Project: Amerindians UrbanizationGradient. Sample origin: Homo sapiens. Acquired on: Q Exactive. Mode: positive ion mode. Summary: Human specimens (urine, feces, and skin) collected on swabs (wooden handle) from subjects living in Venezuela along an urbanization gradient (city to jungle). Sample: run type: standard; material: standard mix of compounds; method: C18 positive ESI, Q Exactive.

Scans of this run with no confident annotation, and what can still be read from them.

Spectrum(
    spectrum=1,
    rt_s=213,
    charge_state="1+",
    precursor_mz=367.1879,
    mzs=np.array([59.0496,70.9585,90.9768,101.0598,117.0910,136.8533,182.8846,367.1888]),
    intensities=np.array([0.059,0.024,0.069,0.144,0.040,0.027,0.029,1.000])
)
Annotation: Ion C18H32KO5+, likely [M+K]+ of C18H32O5; structure open. This ion alone may not settle the call. (p = 0.85).
Annotated peaks: 59.0496 C3H7O+; 101.0598 C5H9O2+; 117.0910 C6H13O2+; 367.1888 precursor

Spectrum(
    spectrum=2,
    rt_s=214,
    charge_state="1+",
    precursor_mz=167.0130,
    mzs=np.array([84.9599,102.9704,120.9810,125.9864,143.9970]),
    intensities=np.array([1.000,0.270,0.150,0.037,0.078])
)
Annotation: Reads as inorganic or metal-containing ion. (p = 0.80)

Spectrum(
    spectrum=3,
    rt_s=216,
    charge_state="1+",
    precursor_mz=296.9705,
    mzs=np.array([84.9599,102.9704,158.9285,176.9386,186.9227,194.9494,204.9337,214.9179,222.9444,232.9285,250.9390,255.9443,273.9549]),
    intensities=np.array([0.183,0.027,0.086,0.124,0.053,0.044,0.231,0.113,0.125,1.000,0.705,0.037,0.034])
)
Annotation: Reads as inorganic or metal-containing ion. (p = 0.80)
